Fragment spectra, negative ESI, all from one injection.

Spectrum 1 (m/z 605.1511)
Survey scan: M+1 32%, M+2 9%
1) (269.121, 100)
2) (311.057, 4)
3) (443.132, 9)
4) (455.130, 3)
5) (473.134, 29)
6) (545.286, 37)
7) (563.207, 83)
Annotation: Tentative composition C28H29O15-. This scan alone may not settle the call. Some main peaks are unassigned, so the spectrum may be mixed. Observed at 69.8 min. Energy setting: 35.

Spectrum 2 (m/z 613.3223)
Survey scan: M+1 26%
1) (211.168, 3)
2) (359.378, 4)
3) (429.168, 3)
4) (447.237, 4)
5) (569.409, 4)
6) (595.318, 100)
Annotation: Tentative composition C31H49O12-. This scan alone may not settle the call. Observed at 69.5 min. Energy setting: 35.

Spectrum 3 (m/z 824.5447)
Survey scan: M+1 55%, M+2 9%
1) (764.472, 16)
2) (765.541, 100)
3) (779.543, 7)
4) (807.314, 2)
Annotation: Tentative composition C45H79NO10P-. Observed at 69.9 min. Energy setting: 35.

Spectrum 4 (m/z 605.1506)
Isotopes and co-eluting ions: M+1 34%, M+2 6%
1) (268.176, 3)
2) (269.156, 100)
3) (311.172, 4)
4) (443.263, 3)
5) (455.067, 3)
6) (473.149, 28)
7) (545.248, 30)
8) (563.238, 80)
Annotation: Ion formula C28H29O15-; adduct and structure open. This scan alone may not settle the call. Observed at 70.0 min. Energy setting: 35.

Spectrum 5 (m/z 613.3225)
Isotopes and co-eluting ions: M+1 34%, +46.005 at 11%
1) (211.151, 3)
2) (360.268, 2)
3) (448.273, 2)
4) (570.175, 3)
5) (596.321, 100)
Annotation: Tentative composition C31H49O12-. This scan alone may not settle the call. Estimated probability 0.88. Observed at 69.8 min. Energy setting: 35.
Assigned peaks: 596.321: C31H48O11-•

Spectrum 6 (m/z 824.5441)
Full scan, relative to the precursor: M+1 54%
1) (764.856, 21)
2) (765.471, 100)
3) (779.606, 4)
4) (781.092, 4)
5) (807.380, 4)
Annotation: A weak lead: PC 36:5, C44H78NO8P, [M+HCOO]-. This scan alone may not settle the call. Estimated probability 0.66. Observed at 70.0 min. Energy setting: 35.
Assigned peaks: 765.471: C42H70O10P- (loss of C3H9N)

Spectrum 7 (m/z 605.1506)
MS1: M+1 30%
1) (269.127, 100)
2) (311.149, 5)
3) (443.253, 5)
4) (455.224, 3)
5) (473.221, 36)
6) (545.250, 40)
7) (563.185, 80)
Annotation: Tentative composition C28H29O15-. This scan alone may not settle the call. Some main peaks are unassigned, so the spectrum may be mixed. Observed at 69.3 min. Energy setting: 35.

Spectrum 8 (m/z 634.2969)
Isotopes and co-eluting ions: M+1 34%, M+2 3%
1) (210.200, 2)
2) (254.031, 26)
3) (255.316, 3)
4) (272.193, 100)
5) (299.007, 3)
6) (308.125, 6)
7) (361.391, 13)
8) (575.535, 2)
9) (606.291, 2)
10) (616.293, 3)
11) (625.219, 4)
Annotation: Not annotated. Observed at 70.1 min. Energy setting: 35.

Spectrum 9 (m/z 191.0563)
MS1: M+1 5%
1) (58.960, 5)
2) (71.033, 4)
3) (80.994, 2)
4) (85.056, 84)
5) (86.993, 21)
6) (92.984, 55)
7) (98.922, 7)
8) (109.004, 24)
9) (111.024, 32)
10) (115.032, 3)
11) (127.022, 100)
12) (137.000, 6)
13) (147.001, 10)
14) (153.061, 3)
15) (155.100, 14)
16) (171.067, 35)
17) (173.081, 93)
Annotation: Tentative composition C7H11O6-. This scan alone may not settle the call. Some main peaks are unassigned, so the spectrum may be mixed. Observed at 70.0 min. Energy setting: 35.

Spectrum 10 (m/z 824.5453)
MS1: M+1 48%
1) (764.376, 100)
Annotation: Tentative composition C45H79NO10P-. Some main peaks are unassigned, so the spectrum may be mixed. Observed at 69.3 min. Energy setting: 35.

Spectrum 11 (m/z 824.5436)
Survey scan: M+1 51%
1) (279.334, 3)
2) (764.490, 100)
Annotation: Ion formula C45H79NO10P-; adduct and structure open. Estimated probability 0.93. Observed at 70.4 min. Energy setting: 35.
Assigned peaks: 764.490: C42H71NO9P- (loss of C3H8O)

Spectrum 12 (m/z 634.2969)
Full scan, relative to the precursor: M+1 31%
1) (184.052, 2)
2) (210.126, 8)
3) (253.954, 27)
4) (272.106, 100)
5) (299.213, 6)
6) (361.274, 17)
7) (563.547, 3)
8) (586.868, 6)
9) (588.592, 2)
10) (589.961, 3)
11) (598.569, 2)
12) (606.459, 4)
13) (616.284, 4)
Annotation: Tentative formulas, best first: C31H44N3O11- 0.31. Observed at 70.3 min. Energy setting: 35.

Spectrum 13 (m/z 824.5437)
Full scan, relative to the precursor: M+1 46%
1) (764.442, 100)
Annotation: Tentative composition C45H79NO10P-. Some main peaks are unassigned, so the spectrum may be mixed. Observed at 70.3 min. Energy setting: 35.

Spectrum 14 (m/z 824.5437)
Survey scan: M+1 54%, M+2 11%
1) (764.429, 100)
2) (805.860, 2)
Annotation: Tentative composition C45H79NO10P-. Some main peaks are unassigned, so the spectrum may be mixed. Observed at 69.2 min. Energy setting: 35.

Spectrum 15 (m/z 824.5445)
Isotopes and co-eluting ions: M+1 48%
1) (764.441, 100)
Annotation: Tentative composition C45H79NO10P-. Some main peaks are unassigned, so the spectrum may be mixed. Observed at 69.8 min. Energy setting: 35.

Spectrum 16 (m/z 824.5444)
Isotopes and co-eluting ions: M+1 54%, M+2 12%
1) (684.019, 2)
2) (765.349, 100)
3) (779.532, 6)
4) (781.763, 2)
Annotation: Tentative composition C45H79NO10P-. Some main peaks are unassigned, so the spectrum may be mixed. Observed at 70.1 min. Energy setting: 35.

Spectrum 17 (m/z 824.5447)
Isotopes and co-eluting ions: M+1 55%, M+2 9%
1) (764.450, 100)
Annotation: Tentative composition C45H79NO10P-. This scan alone may not settle the call. Some main peaks are unassigned, so the spectrum may be mixed. Observed at 69.9 min. Energy setting: 35.

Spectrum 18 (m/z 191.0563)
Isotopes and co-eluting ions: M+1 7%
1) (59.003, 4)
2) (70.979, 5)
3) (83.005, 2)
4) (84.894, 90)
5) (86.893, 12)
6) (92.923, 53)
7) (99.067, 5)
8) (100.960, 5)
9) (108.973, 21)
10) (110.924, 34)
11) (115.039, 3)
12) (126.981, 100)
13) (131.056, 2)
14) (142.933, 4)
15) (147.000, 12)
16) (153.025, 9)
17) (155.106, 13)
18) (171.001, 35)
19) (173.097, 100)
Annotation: Tentative composition C7H11O6-. Some main peaks are unassigned, so the spectrum may be mixed. Observed at 69.7 min. Energy setting: 35.

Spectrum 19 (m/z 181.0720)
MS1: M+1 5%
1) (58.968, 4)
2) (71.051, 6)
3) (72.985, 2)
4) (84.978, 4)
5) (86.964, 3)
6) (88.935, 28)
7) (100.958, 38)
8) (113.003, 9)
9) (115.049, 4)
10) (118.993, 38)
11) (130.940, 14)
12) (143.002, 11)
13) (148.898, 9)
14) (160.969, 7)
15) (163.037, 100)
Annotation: Tentative composition C6H13O6-. Some main peaks are unassigned, so the spectrum may be mixed. Observed at 69.9 min. Energy setting: 35.

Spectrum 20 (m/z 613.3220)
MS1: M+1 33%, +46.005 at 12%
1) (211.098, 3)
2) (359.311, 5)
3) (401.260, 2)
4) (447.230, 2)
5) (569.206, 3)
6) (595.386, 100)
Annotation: Tentative composition C31H49O12-. This scan alone may not settle the call. Some main peaks are unassigned, so the spectrum may be mixed. Observed at 69.6 min. Energy setting: 35.

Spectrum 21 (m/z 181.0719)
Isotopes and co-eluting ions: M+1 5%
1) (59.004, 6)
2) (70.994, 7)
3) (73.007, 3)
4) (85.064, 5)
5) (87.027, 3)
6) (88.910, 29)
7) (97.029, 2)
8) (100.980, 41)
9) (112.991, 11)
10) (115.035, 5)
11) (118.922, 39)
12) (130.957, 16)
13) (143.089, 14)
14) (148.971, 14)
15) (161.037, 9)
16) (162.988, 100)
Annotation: Tentative composition C6H13O6-. This scan alone may not settle the call. Some main peaks are unassigned, so the spectrum may be mixed. Observed at 70.0 min. Energy setting: 35.

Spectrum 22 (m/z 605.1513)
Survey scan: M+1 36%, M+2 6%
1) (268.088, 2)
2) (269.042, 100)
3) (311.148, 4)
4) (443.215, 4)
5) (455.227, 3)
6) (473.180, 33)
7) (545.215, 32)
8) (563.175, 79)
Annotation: Tentative composition C28H29O15-. Observed at 69.4 min. Energy setting: 35.

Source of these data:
Listed for the study as a whole: Petroselinum crispum, blank sample
MS platform: LTQ-FT (Thermo Fisher Scientific)
Sample metadata: tissue: shoot; treatment: greenhouse grown, 34S labeled; cultivar: Paramount; organism: Petroselinum crispum
Data set: LC-MS analysis of parsley
